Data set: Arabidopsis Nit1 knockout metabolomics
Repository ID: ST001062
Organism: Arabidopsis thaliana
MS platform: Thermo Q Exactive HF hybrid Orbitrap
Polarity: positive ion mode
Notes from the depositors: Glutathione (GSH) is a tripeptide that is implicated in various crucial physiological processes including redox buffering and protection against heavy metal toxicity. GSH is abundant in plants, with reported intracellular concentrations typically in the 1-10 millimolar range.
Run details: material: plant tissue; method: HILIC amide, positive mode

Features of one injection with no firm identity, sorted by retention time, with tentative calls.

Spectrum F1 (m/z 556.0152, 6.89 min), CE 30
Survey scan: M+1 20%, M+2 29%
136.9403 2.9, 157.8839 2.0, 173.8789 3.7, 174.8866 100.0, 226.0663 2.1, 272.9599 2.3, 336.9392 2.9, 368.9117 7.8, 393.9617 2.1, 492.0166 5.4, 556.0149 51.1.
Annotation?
Likely inorganic or metal-containing ion.

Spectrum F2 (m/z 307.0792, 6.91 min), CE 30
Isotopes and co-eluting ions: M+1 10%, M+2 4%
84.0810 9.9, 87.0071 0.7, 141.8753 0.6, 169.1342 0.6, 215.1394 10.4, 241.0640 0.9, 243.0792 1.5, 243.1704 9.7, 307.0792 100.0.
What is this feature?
Fragments with one fitting formula: 84.0810 C5H10N+. Often a marker: 84.0810 (lysine or pipecolate immonium); isomers are possible.

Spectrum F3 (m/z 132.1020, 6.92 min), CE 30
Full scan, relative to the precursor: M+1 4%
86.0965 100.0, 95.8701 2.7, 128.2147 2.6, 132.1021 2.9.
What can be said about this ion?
C6H14NO2+; most likely C6H13NO2 as [M+H]+. No structure assigned. Likely class: Carboxylic acids and derivatives. This scan alone may not settle the call.
Possible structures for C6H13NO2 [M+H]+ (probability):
  Leucine, CC(C)CC(N)C(=O)O (0.27)
  Isoleucine, CCC(C)C(N)C(=O)O (0.05)
  not listed (0.68)
Annotated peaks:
  86.0965 C5H12N+
  132.1021 C6H14NO2+ precursor

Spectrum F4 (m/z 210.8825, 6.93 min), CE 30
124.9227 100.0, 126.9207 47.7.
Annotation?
Likely inorganic or metal-containing ion. This scan alone may not settle the call.

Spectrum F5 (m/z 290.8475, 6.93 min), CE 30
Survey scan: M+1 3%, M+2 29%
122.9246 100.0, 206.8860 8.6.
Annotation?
Likely inorganic or metal-containing ion. This scan alone may not settle the call.

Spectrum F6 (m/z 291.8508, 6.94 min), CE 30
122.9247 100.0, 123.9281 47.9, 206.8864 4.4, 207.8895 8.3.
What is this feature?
Likely inorganic or metal-containing ion.

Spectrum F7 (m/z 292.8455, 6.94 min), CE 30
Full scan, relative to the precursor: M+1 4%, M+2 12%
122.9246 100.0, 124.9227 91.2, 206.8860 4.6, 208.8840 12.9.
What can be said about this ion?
Likely inorganic or metal-containing ion.

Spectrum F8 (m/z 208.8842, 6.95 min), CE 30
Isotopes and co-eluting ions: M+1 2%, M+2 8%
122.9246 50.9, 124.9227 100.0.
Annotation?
Likely inorganic or metal-containing ion. This scan alone may not settle the call.

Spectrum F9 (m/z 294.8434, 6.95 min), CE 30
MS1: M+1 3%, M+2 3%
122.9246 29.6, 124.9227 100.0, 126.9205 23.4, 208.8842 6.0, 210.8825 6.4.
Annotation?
Likely inorganic or metal-containing ion.

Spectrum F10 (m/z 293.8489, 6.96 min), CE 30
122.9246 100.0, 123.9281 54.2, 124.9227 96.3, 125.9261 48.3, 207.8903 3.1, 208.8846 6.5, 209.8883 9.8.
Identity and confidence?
Likely inorganic or metal-containing ion.

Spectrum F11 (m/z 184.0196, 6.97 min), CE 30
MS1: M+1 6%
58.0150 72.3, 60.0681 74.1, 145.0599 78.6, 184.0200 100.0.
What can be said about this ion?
Ion formula C6H11KNOS+; adduct and structure open. This ion alone may not settle the call.

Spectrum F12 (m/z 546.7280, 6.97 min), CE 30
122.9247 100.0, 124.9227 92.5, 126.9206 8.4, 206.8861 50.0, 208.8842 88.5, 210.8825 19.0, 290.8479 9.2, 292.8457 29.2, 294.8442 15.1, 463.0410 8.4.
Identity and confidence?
Likely inorganic or metal-containing ion.

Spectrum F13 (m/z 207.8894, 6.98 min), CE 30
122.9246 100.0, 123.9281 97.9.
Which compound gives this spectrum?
Likely inorganic or metal-containing ion.

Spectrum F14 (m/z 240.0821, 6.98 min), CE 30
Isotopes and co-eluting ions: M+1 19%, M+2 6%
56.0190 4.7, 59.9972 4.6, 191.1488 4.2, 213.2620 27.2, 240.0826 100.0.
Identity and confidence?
Ion formula C10H19KNOS+; adduct and structure open. This ion alone may not settle the call.

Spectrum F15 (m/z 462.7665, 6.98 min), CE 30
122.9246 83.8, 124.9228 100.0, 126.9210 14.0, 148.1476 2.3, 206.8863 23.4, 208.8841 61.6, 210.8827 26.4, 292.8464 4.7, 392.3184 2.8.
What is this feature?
Likely inorganic or metal-containing ion.

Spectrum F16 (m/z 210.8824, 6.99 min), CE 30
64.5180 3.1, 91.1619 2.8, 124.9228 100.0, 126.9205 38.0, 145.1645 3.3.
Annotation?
Likely inorganic or metal-containing ion. This scan alone may not settle the call.

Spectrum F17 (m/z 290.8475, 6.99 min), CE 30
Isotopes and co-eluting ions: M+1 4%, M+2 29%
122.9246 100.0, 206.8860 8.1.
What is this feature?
Likely inorganic or metal-containing ion. This scan alone may not settle the call.

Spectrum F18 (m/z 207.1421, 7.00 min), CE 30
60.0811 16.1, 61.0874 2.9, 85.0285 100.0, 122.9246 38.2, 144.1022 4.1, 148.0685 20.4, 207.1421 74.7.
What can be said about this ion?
Unknown. The spectrum may be mixed.

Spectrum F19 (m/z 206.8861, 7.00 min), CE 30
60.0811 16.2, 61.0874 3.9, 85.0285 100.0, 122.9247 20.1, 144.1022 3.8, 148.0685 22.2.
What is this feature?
Likely inorganic or metal-containing ion. This scan alone may not settle the call. The spectrum may be mixed.

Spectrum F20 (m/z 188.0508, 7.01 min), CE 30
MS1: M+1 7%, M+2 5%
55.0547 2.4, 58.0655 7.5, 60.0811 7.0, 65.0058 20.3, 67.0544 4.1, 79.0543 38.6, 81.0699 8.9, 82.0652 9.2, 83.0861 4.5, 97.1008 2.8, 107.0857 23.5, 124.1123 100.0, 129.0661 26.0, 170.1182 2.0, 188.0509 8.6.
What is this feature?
Ion formula C6H15KNOS+; adduct and structure open. This ion alone may not settle the call.

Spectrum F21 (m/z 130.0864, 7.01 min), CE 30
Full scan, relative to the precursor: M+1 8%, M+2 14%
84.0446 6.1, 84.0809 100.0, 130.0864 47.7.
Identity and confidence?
C6H12NO2+; most likely C6H11NO2 as [M+H]+. No structure assigned.
Possible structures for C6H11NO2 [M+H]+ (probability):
  Pipecolic acid, O=C(O)C1CCCCN1 (0.11)
  not listed (0.89)
Annotated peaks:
  84.0446 C4H6NO+
  84.0809 C5H10N+
  130.0864 C6H12NO2+ precursor

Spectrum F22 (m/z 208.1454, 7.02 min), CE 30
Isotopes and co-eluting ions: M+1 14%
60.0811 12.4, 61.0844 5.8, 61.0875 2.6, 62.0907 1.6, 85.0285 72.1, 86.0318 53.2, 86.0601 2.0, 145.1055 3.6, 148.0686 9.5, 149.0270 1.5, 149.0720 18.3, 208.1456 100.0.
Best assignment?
Precursor loses C3H9N to 149.0720. Fragments with one fitting formula: 60.0811 C3H10N+.

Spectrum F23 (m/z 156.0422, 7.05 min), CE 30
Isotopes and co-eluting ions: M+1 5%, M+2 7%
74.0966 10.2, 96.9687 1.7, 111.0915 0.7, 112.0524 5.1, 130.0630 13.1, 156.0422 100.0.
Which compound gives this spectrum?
Precursor loses CO2 to 112.0524, C3H9N to 96.9687.

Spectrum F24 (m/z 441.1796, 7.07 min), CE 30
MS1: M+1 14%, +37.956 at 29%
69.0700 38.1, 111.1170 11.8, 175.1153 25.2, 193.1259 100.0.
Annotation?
Ion formula C17H30NO12+; adduct and structure open. What was isolated is the M+1 isotope of that ion.

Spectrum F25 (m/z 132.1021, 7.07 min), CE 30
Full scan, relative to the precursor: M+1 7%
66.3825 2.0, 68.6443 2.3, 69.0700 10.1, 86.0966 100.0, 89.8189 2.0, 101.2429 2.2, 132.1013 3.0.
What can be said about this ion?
[M+H]+ of C6H13NO2; a weak lead is Isoleucine, CCC(C)C(N)C(=O)O or something close to it.
Possible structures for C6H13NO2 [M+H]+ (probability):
  Isoleucine, CCC(C)C(N)C(=O)O (0.53)
  Leucine, CC(C)CC(N)C(=O)O (0.09)
  Norleucine, CCCCC(N)C(=O)O (0.03)
  not listed (0.35)
Annotated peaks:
  69.0700 C5H9+
  86.0966 C5H12N+
  132.1013 C6H14NO2+ precursor
